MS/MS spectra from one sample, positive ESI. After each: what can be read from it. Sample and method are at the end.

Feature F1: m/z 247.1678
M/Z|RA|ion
124.087|100.0|C6H10N3+
125.089|14.3|
145.057|4.3|
165.114|10.8|C8H13N4+ (C4H6N2 lost)
189.117|4.1|
247.168|11.9|precursor
Tentative composition C12H19N6+. A better scan would help confirm this. (p = 0.86). Eluted at 8.5 min.

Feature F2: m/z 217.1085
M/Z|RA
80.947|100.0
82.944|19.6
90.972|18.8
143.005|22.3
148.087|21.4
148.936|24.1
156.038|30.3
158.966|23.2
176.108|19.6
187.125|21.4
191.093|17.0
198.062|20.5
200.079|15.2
Reads as inorganic or metal-containing ion. A better scan would help confirm this. (p = 0.75). Eluted at 8.7 min.

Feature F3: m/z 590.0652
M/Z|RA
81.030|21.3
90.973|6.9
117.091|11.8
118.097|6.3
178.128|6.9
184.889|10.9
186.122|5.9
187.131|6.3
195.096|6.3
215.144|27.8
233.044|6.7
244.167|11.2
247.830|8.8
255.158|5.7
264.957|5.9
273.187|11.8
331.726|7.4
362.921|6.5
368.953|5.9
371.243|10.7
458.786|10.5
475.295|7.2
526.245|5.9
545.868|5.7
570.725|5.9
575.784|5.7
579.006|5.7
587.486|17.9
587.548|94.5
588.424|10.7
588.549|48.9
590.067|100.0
Reads as inorganic or metal-containing ion. A better scan would help confirm this. (p = 0.78). Eluted at 8.7 min.

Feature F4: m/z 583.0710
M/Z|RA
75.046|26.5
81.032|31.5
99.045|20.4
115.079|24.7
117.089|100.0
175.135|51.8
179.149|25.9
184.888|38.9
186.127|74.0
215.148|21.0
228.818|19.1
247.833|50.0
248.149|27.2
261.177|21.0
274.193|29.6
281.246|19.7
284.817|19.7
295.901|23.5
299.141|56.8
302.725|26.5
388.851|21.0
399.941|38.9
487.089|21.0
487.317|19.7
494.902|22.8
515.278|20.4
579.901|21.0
Reads as inorganic or metal-containing ion. A better scan would help confirm this. (p = 0.73). Eluted at 8.8 min.

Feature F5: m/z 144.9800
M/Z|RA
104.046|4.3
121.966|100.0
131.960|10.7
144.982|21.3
Reads as inorganic or metal-containing ion. (p = 0.80). Eluted at 8.8 min.

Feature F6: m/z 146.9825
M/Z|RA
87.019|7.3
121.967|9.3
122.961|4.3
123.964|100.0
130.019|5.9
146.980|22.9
Reads as inorganic or metal-containing ion. (p = 0.80). Eluted at 8.8 min.

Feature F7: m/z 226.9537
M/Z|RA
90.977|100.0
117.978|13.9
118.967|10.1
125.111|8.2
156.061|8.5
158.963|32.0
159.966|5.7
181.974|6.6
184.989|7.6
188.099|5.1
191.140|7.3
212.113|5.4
Reads as inorganic or metal-containing ion. (p = 0.80). Eluted at 8.8 min.

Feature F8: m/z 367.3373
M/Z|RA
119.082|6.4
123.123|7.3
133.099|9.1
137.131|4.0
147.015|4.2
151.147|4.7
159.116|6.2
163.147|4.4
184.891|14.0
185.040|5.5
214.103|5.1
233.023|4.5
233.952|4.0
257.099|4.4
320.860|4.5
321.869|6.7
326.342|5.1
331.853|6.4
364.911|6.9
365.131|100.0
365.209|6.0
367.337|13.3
Tentative composition C27H43+. A better scan would help confirm this. Much of the strong signal is not assigned to this ion. Eluted at 8.9 min.

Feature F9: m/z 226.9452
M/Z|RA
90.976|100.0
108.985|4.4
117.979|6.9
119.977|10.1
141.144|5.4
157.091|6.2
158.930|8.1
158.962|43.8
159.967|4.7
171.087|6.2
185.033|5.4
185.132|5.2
Candidate ion formulas, none certain: C5H5KN2O2PS+ (62% of fragment height). Eluted at 8.9 min.

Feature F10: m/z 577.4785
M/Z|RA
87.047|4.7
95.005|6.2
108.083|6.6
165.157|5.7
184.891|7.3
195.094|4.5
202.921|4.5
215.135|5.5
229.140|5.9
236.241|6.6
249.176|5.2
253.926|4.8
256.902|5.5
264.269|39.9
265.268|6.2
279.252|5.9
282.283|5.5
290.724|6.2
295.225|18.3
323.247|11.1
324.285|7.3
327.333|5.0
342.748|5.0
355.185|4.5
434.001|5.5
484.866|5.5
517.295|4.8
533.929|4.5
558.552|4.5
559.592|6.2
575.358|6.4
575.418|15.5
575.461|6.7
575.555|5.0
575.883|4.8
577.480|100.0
Tentative composition C36H65O5+. A better scan would help confirm this. Eluted at 8.9 min.

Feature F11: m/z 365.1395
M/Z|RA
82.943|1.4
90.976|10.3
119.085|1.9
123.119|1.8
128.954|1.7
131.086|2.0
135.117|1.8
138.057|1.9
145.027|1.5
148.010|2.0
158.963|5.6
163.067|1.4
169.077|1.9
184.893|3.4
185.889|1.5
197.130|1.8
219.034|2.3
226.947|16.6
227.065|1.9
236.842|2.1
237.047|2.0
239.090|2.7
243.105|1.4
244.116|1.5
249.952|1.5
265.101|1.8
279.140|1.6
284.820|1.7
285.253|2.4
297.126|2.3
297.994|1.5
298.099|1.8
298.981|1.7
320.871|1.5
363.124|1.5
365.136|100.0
By mass alone: 135.117 C10H15+, 131.086 C10H11+. Eluted at 9.0 min.

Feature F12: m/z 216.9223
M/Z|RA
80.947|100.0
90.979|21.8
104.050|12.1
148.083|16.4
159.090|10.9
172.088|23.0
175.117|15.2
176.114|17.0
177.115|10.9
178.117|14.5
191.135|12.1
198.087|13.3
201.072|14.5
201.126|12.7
Likely salt cluster ion: C2O2ClF3Na3+. A better scan would help confirm this. (p = 0.95). Eluted at 9.0 min.

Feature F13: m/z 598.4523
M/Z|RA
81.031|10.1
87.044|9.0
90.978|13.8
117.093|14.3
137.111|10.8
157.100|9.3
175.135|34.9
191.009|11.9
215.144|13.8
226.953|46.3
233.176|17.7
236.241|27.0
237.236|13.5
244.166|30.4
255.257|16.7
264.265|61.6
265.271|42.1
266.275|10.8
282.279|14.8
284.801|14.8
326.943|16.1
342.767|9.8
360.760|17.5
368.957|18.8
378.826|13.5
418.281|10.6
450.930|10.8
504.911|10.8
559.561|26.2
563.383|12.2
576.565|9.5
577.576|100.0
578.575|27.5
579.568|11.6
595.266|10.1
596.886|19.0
Tentative composition C30H64NO10+. This spectrum alone may not be enough to confirm it. Much of the strong signal is not assigned to this ion. Eluted at 9.0 min.

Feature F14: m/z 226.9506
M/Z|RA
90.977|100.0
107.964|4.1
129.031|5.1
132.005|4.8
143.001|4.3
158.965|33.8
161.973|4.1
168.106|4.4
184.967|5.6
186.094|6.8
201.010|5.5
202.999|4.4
Likely salt cluster ion: C3H3O6Na4+. A better scan would help confirm this. (p = 0.95). Eluted at 9.0 min.

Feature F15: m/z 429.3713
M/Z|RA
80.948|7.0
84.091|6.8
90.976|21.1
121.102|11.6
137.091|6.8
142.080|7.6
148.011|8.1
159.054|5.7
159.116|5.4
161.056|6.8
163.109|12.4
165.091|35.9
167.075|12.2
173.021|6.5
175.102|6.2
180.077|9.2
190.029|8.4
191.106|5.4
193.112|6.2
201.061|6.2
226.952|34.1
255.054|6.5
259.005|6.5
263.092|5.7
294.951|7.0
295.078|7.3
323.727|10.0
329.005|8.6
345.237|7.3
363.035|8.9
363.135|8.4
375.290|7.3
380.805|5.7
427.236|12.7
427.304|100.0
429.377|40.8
The ion is C29H49O2+. A better scan would help confirm this. Much of the strong signal is not assigned to this ion. Eluted at 9.0 min.

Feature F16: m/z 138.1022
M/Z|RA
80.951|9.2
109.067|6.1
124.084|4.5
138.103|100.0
Tentative composition C7H12N3+. Eluted at 9.0 min.

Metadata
Species: Homo sapiens
Instrument: impact
Sample metadata: material: feces; extract: ethanol-water (9:1); method: C18 reverse phase, ESI positive, Maxis Impact HD; clinical group: healthy; time: day 0
Title: Malawi Legume Study
